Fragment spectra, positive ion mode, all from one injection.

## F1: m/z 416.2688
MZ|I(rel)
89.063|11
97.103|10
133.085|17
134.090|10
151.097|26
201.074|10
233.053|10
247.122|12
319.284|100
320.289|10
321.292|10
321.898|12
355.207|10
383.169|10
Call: [M+NH4]+ of C18H38O7S; a weak lead is 2-[2-(2-dodecoxyethoxy)ethoxy]ethyl hydrogen sulfate, CCCCCCCCCCCCOCCOCCOCCOS(=O)(=O)O or something close to it. This scan alone may not settle the call. tR 6.3 min.
Candidates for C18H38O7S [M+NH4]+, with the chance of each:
58% 2-[2-(2-dodecoxyethoxy)ethoxy]ethyl hydrogen sulfate, CCCCCCCCCCCCOCCOCCOCCOS(=O)(=O)O
42% something else
Peak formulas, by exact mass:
133.085: C6H13O3+
151.097: C6H15O4+
319.284: C18H39O4+

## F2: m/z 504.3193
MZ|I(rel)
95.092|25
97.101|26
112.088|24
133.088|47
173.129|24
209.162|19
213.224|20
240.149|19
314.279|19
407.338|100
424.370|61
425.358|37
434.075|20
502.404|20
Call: Tentative composition C22H50NO9S+. This scan alone may not settle the call. Much of the strong signal is not assigned to this ion. tR 6.4 min.

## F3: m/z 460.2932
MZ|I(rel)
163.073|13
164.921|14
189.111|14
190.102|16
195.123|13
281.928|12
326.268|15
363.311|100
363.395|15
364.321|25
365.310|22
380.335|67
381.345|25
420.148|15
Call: The ion is C20H46NO8S+. This scan alone may not settle the call. tR 6.4 min.

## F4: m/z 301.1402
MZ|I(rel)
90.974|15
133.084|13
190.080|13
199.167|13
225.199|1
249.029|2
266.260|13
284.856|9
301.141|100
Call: Tentative composition C16H22NaO4+. This scan alone may not settle the call. tR 6.5 min.

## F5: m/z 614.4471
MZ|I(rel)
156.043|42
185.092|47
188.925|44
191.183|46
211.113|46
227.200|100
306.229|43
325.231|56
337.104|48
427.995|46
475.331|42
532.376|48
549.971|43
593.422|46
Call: Tentative composition C30H64NO11+. This scan alone may not settle the call. tR 6.5 min.

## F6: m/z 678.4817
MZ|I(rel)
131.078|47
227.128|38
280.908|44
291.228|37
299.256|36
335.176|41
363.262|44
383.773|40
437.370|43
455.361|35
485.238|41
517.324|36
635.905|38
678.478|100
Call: Tentative composition C35H68NO11+. This scan alone may not settle the call. Much of the strong signal is not assigned to this ion. tR 6.6 min.

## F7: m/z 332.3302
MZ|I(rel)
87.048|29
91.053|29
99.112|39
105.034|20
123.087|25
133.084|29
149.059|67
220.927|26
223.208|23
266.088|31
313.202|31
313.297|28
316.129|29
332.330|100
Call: Tentative composition C23H42N+. This scan alone may not settle the call. Much of the strong signal is not assigned to this ion. tR 6.6 min.

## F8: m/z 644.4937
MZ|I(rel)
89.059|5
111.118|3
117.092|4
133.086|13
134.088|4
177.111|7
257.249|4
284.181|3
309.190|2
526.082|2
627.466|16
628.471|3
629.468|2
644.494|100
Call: [M+NH4]+ of C32H66O11; a weak lead is CCCCCCCCCCCCOCCOCCOCCOCCOCCOCCOCCOCCOCCOCCO or something close to it. tR 6.8 min.
Candidates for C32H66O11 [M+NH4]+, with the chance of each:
51% CCCCCCCCCCCCOCCOCCOCCOCCOCCOCCOCCOCCOCCOCCO
4% CCCCCCCOCCOCCOCCOCCOCCOCCOCCOCCOCCOCCOCCCCC
4% CCCCCCOCCOCCOCCOCCOCCOCCOCCOCCOCCOCCOCCCCCC
4% CCCCCCCCCCCCC(O)COCCOCCOCCOCCOCCOCCOCCOCCOCCO
37% something else
Peak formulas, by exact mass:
89.059: C4H9O2+
111.118: C8H15+
117.092: C6H13O2+
133.086: C6H13O3+
177.111: C8H17O4+
257.249: C16H33O2+
309.190: C14H29O7+
627.466: C32H67O11+
644.494: C32H70NO11+ precursor

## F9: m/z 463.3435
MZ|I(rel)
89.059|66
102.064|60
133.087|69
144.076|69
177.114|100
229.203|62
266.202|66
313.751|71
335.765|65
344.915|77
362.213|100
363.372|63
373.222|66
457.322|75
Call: Tentative composition C28H47O5+. This scan alone may not settle the call. Much of the strong signal is not assigned to this ion. tR 6.7 min.

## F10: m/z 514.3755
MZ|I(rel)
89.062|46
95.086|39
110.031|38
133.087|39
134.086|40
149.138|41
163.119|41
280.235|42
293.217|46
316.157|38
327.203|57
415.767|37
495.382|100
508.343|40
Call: Tentative composition C28H52NO7+. Much of the strong signal is not assigned to this ion. tR 6.7 min.

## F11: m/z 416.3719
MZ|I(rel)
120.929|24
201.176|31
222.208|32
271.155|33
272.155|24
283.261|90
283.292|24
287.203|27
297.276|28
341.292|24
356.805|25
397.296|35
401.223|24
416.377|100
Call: Tentative composition C24H50NO4+. This scan alone may not settle the call. Much of the strong signal is not assigned to this ion. tR 6.7 min.

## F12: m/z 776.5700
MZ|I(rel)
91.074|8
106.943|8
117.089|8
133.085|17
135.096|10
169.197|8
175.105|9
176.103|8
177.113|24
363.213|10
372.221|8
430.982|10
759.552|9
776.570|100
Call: Tentative composition C38H82NO14+. This scan alone may not settle the call. tR 6.7 min.

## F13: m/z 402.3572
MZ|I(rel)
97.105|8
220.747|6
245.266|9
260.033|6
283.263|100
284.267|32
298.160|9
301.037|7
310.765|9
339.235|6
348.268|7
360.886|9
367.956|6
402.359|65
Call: [M]+ of C23H48NO4; a weak lead is 2-hexadecanoyloxyethyl-bis(2-hydroxyethyl)-methylazanium, CCCCCCCCCCCCCCCC(=O)OCC[N+](C)(CCO)CCO or something close to it. This scan alone may not settle the call. tR 6.4 min.
Candidates, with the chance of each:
64% 2-hexadecanoyloxyethyl-bis(2-hydroxyethyl)-methylazanium, CCCCCCCCCCCCCCCC(=O)OCC[N+](C)(CCO)CCO as [M]+
3% 2-[2-[2-(methylamino)ethoxy]ethoxy]ethyl hexadecanoate, CCCCCCCCCCCCCCCC(=O)OCCOCCOCCNC as [M+H]+
33% something else
Peak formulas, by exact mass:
283.263: C18H35O2+
402.359: C23H48NO4+ precursor

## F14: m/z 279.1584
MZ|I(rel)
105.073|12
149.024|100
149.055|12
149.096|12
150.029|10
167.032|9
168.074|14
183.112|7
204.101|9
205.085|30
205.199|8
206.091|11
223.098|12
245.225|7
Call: [M+H]+ of C16H22O4; a weak lead is Dibutyl phthalate, CCCCOC(=O)c1ccccc1C(=O)OCCCC or something close to it. Likely class: Benzene and substituted derivatives. tR 6.5 min.
Candidates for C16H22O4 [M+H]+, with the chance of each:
22% Dibutyl phthalate, CCCCOC(=O)c1ccccc1C(=O)OCCCC
4% Diisobutyl phthalate, CC(C)COC(=O)c1ccccc1C(=O)OCC(C)C
3% Dibutyl terephthalate, CCCCOC(=O)c1ccc(C(=O)OCCCC)cc1
71% something else
Peak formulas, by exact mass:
149.024: C8H5O3+
149.096: C10H13O+
205.085: C12H13O3+
223.098: C12H15O4+

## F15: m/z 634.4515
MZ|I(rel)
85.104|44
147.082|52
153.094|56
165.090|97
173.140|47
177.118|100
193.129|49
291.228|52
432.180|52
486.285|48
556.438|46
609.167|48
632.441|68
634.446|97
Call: Tentative composition C33H64NO10+. tR 6.6 min.

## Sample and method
Organism or sample type: Homo sapiens
MS platform: maXis
Material: skin swab, Arm
Method: C18 positive ESI, maXis Q-TOF
Treatment: personal products resumed
Clinical group: healthy
Time: week 8
Dataset: BP-Microbiome Skin samples 12 volunteers
